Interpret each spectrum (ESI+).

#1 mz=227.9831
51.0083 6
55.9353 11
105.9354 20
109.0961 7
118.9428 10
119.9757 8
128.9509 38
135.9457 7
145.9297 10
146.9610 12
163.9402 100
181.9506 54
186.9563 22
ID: Likely inorganic or metal-containing ion. Confidence 0.80. Retention time: 1164 s.

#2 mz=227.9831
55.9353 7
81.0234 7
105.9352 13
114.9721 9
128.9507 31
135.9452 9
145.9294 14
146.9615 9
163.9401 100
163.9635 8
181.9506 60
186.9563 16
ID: Likely inorganic or metal-containing ion. Confidence 0.80. Retention time: 994 s.

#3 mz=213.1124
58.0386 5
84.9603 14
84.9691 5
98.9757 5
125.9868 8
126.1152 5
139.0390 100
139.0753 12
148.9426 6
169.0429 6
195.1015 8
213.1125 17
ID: Likely formula C11H16O4 ([M+H]+, ion C11H17O4+). This scan alone may not settle the call. Confidence 0.90. Retention time: 1062 s.
Possible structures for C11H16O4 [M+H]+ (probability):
- Germicidin O, Cc1c(C(C)C(C)O)oc(=O)c(C)c1O 0.18
- Germicidin N, CCc1c(O)cc(C(C)C(C)O)oc1=O 0.14
- not listed 0.68
Annotated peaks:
- 139.0390: C7H7O3+ (C4H10O lost)
- 139.0753: C8H11O2+ (C3H6O2 lost)
- 195.1015: C11H15O3+ (H2O lost)
- 213.1125: precursor

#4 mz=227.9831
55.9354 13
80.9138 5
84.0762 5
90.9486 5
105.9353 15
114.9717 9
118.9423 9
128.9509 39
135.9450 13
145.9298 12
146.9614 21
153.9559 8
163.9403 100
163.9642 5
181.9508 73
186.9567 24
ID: Likely inorganic or metal-containing ion. Confidence 0.80. Retention time: 1368 s.

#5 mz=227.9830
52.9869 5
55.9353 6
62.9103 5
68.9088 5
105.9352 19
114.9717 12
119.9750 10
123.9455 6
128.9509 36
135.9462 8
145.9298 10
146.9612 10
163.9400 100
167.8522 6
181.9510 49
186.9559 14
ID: Likely inorganic or metal-containing ion. Confidence 0.80. Retention time: 961 s.

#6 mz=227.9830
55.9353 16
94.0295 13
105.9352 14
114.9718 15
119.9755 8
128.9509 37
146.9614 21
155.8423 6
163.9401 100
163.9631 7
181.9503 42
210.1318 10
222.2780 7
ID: Likely inorganic or metal-containing ion. Confidence 0.80. Retention time: 834 s.

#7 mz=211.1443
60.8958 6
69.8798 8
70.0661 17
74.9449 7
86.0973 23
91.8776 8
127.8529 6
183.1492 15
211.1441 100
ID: Likely formula C11H18N2O2 ([M+H]+, ion C11H19N2O2+). Class: Carboxylic acids and derivatives. Confidence 0.77. Retention time: 295 s.
Possible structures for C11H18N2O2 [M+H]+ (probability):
- Cyclo(proline-leucine), CC(C)CC1NC(=O)C2CCCN2C1=O 0.49
- not listed 0.51
Annotated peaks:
- 70.0661: C4H8N+
- 86.0973: C5H12N+
- 183.1492: C10H19N2O+ (CO lost)
- 211.1441: precursor

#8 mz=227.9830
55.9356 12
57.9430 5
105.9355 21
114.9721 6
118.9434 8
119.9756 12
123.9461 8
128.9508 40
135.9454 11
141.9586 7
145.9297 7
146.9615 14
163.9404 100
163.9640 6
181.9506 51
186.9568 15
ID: Likely inorganic or metal-containing ion. Confidence 0.80. Retention time: 1238 s.

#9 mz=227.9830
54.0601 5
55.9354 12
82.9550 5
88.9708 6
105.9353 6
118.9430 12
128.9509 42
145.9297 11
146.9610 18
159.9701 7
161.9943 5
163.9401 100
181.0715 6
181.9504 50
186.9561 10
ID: Likely inorganic or metal-containing ion. Confidence 0.80. Retention time: 1049 s.

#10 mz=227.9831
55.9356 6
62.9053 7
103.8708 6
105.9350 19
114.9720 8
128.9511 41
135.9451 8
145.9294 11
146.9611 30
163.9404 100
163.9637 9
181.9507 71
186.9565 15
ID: Likely inorganic or metal-containing ion. Confidence 0.80. Retention time: 1208 s.

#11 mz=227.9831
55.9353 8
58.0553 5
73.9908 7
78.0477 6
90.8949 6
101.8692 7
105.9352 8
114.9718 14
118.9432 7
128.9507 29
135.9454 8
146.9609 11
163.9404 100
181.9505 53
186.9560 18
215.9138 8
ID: Likely inorganic or metal-containing ion. Confidence 0.80. Retention time: 1284 s.

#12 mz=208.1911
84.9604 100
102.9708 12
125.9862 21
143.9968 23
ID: Best ion formula, uncertain: C10H26NO3+. The call may need more than this one scan. Some main peaks are unassigned, so the spectrum may be mixed. Retention time: 1182 s.

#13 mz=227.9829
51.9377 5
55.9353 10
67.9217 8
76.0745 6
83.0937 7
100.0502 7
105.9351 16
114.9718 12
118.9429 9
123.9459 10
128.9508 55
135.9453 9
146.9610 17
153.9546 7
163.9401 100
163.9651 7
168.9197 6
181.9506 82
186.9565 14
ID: Likely inorganic or metal-containing ion. Confidence 0.80. Retention time: 1122 s.

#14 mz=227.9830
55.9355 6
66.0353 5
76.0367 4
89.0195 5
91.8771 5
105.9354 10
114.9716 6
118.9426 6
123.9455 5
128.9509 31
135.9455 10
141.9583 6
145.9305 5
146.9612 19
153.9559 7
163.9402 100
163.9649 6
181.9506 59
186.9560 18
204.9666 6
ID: Likely inorganic or metal-containing ion. Confidence 0.80. Retention time: 1399 s.

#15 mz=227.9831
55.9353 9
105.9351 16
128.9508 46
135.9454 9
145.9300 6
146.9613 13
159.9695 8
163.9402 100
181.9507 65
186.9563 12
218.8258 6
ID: Likely inorganic or metal-containing ion. Confidence 0.80. Retention time: 1329 s.

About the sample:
Sample origin: Streptomyces coelicolor
Acquired on: Diones UltiMate 3000
Preparation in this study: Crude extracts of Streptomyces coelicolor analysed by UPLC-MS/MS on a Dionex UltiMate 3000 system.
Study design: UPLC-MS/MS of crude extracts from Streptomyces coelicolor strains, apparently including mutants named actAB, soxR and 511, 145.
Data set: Streptomyces data August 2019
Accession: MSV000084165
